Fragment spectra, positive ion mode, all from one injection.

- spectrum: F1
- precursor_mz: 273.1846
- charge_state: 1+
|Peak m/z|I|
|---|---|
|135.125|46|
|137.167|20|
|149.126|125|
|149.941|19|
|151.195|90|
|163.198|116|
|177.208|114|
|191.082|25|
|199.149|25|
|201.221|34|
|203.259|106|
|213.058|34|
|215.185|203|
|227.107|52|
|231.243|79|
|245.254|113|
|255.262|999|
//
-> Composition C18H25O2+; not identified further. A better scan would help confirm this. Some main peaks are unassigned, so the spectrum may be mixed. Observed at 790 s.

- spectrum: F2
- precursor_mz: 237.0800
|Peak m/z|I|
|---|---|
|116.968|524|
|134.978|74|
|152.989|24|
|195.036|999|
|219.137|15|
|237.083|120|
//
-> Likely calcium adduct ion: CaC8H21O3S+. Observed at 1090 s.

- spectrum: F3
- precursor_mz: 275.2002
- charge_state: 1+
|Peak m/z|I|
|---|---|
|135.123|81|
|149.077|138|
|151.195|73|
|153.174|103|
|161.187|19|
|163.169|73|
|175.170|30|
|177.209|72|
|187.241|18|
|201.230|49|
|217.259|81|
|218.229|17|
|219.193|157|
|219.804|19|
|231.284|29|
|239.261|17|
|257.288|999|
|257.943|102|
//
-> Composition C18H27O2+; not identified further. A better scan would help confirm this. Some main peaks are unassigned, so the spectrum may be mixed. Observed at 974 s.

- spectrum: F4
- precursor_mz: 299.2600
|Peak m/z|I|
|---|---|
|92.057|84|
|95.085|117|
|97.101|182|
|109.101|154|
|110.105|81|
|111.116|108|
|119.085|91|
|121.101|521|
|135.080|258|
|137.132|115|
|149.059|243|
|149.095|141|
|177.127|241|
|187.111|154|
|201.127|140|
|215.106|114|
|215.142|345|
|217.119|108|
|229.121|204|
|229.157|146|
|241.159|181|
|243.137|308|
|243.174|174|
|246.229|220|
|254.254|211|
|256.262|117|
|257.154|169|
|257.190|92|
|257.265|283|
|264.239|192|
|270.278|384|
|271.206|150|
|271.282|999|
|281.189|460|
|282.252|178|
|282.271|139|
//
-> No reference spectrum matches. No formula scored well. By mass alone: 137.132 C10H17+, 109.101 C8H13+, 97.101 C7H13+, 95.085 C7H11+. Observed at 984 s.

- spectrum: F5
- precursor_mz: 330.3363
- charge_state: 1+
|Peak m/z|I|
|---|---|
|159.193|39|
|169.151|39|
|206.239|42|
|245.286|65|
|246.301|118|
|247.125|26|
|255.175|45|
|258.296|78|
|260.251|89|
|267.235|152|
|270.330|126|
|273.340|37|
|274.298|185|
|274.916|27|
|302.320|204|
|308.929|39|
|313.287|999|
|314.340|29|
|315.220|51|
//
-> Ion formula probably C20H44NO2+. Some main peaks are unassigned, so the spectrum may be mixed. Observed at 1075 s.

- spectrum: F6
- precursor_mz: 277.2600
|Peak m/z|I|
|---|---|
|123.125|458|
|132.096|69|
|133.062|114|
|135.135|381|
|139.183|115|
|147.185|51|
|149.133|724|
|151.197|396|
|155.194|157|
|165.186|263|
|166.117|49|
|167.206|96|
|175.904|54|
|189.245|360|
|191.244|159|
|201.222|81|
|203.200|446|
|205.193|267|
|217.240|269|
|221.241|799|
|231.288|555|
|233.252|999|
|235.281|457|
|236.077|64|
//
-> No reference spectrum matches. No formula scored well. Precursor loses C2H4O2 to 217.240. Observed at 1160 s.

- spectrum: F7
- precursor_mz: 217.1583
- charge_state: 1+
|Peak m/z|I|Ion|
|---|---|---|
|95.049|7||
|95.085|29|C7H11+|
|133.064|40|C9H9O+ loss of C6H12|
|133.101|10||
|135.080|39|C9H11O+ loss of C6H10|
|145.065|7||
|147.080|59|C10H11O+ loss of C5H10|
|147.117|7||
|149.059|7||
|155.070|12||
|159.080|9||
|159.116|8||
|161.059|23||
|161.096|182|C11H13O+ loss of C4H8|
|161.132|10||
|173.080|13||
|173.097|7||
|174.067|11||
|175.076|7||
|175.111|154|C12H15O+ loss of C3H6|
|175.147|8||
|176.083|8||
|188.083|25||
|188.116|8||
|189.053|9||
|189.091|298||
|189.127|86|C13H17O+ loss of C2H4|
|189.160|7||
|199.112|8||
|199.188|6||
|202.098|9||
|217.158|999|precursor|
//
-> Composition C15H21O+; not identified further. Observed at 964 s.

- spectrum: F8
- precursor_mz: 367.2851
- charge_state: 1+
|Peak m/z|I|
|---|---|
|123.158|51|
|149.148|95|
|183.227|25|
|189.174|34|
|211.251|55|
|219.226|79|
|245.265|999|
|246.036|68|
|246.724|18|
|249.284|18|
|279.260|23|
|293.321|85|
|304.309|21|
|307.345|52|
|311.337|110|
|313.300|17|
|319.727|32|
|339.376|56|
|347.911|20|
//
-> Composition C22H39O4+; not identified further. A better scan would help confirm this. Some main peaks are unassigned, so the spectrum may be mixed. Observed at 808 s.

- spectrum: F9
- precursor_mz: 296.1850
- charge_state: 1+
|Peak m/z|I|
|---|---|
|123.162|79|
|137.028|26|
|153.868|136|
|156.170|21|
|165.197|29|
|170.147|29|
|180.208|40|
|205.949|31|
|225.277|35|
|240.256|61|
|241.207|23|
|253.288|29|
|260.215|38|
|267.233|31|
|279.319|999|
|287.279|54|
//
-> Ion formula probably C16H26NO4+. Some main peaks are unassigned, so the spectrum may be mixed. Observed at 900 s.

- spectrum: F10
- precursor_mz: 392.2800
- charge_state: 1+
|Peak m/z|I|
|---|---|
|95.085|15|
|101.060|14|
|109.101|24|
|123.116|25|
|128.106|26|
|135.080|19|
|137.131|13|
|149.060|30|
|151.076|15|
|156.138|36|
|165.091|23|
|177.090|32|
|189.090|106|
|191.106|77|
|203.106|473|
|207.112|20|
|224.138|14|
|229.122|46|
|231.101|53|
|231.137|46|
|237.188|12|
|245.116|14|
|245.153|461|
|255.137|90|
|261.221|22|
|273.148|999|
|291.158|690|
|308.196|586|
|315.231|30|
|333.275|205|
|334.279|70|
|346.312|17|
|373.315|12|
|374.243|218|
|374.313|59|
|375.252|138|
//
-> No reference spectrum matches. Formula candidates: C23H38NO4+ (66% of fragment height). Observed at 1106 s.

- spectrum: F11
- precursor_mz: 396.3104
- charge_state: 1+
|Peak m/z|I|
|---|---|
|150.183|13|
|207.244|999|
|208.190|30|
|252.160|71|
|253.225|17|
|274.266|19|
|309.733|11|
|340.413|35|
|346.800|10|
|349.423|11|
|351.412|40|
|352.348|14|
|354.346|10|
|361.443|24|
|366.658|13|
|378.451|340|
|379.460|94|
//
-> Ion formula probably C23H42NO4+. A better scan would help confirm this. Some main peaks are unassigned, so the spectrum may be mixed. Observed at 943 s.

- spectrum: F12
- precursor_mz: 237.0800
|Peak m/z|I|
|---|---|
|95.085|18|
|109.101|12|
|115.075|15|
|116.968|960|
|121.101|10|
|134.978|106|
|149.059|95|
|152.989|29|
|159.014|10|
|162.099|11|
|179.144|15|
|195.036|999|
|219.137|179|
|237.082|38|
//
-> Likely calcium adduct ion: CaC8H21O3S+. Observed at 1029 s.

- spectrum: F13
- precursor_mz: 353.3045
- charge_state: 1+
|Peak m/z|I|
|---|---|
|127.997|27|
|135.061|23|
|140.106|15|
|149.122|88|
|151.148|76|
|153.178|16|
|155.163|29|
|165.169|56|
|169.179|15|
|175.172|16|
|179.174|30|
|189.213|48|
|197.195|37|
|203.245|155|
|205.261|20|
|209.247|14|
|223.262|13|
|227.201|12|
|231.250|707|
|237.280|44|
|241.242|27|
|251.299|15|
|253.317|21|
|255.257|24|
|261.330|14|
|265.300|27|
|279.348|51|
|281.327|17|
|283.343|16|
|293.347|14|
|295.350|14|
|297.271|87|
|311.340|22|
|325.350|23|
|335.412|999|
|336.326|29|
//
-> Ion formula probably C22H41O3+. A better scan would help confirm this. Some main peaks are unassigned, so the spectrum may be mixed. Observed at 1171 s.

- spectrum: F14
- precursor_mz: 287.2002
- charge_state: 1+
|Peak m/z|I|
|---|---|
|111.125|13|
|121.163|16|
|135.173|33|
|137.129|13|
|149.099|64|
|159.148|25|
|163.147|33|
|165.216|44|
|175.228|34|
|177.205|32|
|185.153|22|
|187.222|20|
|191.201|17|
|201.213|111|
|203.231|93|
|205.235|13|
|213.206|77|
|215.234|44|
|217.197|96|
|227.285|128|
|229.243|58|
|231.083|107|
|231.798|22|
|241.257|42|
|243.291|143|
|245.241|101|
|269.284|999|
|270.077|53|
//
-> Ion formula probably C19H27O2+. A better scan would help confirm this. Some main peaks are unassigned, so the spectrum may be mixed. Observed at 1034 s.

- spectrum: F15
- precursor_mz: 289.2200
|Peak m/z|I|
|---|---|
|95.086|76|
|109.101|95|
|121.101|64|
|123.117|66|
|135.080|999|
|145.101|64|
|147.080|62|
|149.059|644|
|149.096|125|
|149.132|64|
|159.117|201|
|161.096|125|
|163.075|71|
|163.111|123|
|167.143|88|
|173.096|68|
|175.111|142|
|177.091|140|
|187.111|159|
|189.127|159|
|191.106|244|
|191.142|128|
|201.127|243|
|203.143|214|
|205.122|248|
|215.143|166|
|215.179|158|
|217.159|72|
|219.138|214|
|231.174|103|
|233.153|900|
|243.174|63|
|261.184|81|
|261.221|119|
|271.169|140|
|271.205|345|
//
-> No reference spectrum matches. No formula scored well. Observed at 1043 s.

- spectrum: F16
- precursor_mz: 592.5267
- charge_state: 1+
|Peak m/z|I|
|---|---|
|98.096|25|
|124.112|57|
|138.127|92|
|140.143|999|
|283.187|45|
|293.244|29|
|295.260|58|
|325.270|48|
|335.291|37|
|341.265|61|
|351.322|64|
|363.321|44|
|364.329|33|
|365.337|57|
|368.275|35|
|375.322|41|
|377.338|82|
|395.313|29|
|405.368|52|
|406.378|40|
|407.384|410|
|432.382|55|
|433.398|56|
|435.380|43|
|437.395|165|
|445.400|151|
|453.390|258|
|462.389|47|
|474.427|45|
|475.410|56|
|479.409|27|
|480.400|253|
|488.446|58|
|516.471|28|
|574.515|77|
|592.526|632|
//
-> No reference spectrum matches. No formula scored well. By mass alone: 140.143 C9H18N+, 138.127 C9H16N+, 124.112 C8H14N+. Observed at 1111 s.

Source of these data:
Source: Homo sapiens
Mass spectrometer: LTQ Orbitrap Velos
Time: 12 h
Method: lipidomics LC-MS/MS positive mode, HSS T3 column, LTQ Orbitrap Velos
Treatment: mock infection
Material: primary human airway epithelial cells
Project: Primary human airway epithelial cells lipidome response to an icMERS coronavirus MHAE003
